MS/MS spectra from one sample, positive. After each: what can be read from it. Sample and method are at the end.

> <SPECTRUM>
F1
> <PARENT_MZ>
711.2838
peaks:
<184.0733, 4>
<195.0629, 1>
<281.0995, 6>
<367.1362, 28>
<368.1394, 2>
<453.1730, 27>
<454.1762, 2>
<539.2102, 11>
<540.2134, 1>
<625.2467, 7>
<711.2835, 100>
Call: Tentative composition C32H48NaO16+. (p = 0.58). Collision energy 20.
Annotated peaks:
711.2835 C32H48NaO16+ (precursor)
625.2467 C28H42NaO14+ (loss of C4H6O2)
539.2102 C24H36NaO12+ (loss of C8H12O4)
453.1730 C20H30NaO10+
367.1362 C16H24NaO8+
281.0995 C12H18NaO6+
184.0733 C9H12O4+•

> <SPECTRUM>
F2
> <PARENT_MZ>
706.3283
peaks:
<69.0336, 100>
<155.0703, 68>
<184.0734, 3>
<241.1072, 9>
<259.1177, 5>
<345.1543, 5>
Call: [M+NH4]+ of C32H48O16; best candidate, uncertain: CC1CC(=O)OC(C)CC(=O)OC(C)CC(=O)OC(C)CC(=O)OC(C)CC(=O)OC(C)CC(=O)OC(C)CC(=O)OC(C)CC(=O)O1. (p = 0.68). Collision energy 20.
Possible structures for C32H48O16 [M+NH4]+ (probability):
68% CC1CC(=O)OC(C)CC(=O)OC(C)CC(=O)OC(C)CC(=O)OC(C)CC(=O)OC(C)CC(=O)OC(C)CC(=O)OC(C)CC(=O)O1
32% none of these
Annotated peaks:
345.1543 C16H25O8+
259.1177 C12H19O6+
241.1072 C12H17O5+
155.0703 C8H11O3+
69.0336 C4H5O+

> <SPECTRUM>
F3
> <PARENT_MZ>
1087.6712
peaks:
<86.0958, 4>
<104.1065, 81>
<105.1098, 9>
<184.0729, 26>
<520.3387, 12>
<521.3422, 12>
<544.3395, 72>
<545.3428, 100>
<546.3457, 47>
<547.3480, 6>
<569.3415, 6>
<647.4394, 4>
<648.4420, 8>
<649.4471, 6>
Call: Composition C56H101N2O14P2+; not identified further. Some main peaks are unassigned, so the spectrum may be mixed. Collision energy 10.

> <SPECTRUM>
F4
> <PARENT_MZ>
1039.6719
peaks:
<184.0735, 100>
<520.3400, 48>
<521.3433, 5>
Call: Tentative composition C52H101N2O14P2+. Likely class: Glycerophospholipids. (p = 0.78). Collision energy 20.
Annotated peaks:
184.0735 C5H15NO4P+

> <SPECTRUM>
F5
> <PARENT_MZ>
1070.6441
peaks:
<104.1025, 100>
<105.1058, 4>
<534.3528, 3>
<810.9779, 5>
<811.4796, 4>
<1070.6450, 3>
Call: Composition C56H98NO14P2+; not identified further. Another ion of the same compound would help confirm this. Some main peaks are unassigned, so the spectrum may be mixed. Collision energy 20.

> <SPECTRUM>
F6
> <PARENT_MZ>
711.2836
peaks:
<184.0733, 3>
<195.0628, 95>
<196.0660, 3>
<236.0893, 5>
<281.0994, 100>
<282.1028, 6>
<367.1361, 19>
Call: Likely formula C32H48O16 ([M+Na]+, ion C32H48NaO16+). This scan alone may not settle the call. (p = 0.92). Collision energy 50.
Possible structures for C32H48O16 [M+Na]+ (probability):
41% CC1CC(=O)OC(C)CC(=O)OC(C)CC(=O)OC(C)CC(=O)OC(C)CC(=O)OC(C)CC(=O)OC(C)CC(=O)OC(C)CC(=O)O1
7% CCC1OC(=O)C(CC)OC(=O)C(CC)OC(=O)C(CC)OC(=O)C(CC)OC(=O)C(CC)OC(=O)C(CC)OC(=O)C(CC)OC1=O
52% none of these
Annotated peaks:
367.1361 C16H24NaO8+
281.0994 C12H18NaO6+
195.0628 C8H12NaO4+

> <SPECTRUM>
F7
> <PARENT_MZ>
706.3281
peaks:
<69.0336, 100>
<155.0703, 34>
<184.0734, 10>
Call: [M+NH4]+ of C32H48O16; best candidate, uncertain: CC1CC(=O)OC(C)CC(=O)OC(C)CC(=O)OC(C)CC(=O)OC(C)CC(=O)OC(C)CC(=O)OC(C)CC(=O)OC(C)CC(=O)O1. (p = 0.67). Collision energy 25.
Possible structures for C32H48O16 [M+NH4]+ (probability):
67% CC1CC(=O)OC(C)CC(=O)OC(C)CC(=O)OC(C)CC(=O)OC(C)CC(=O)OC(C)CC(=O)OC(C)CC(=O)OC(C)CC(=O)O1
33% none of these
Annotated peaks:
184.0734 C9H12O4+•
155.0703 C8H11O3+
69.0336 C4H5O+

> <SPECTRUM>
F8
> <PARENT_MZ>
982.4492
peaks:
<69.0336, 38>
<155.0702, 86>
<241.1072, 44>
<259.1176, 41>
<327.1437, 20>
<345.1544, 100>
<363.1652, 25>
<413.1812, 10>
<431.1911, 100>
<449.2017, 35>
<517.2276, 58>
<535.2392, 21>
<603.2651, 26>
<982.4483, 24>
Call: Likely formula C44H68O23 ([M+NH4]+, ion C44H72NO23+). This scan alone may not settle the call. (p = 0.85). Collision energy 10.
Possible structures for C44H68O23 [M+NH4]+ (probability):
15% CC(O)CC(=O)OC(C)CC(=O)OC(C)CC(=O)OC(C)CC(=O)OC(C)CC(=O)OC(C)CC(=O)OC(C)CC(=O)OC(C)CC(=O)OC(C)CC(=O)OC(C)CC(=O)OC(C)CC(=O)O (in silico)
85% none of these
Annotated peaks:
982.4483 C44H72NO23+ (precursor)
603.2651 C28H43O14+
517.2276 C24H37O12+
449.2017 C20H33O11+
431.1911 C20H31O10+
413.1812 C20H29O9+
363.1652 C16H27O9+
345.1544 C16H25O8+
327.1437 C16H23O7+
259.1176 C12H19O6+
241.1072 C12H17O5+
155.0702 C8H11O3+
69.0336 C4H5O+

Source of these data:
Species named by the depositors: Homo sapiens
Title: Recurrent unidentified spectra of human plasma (consensus spectra)
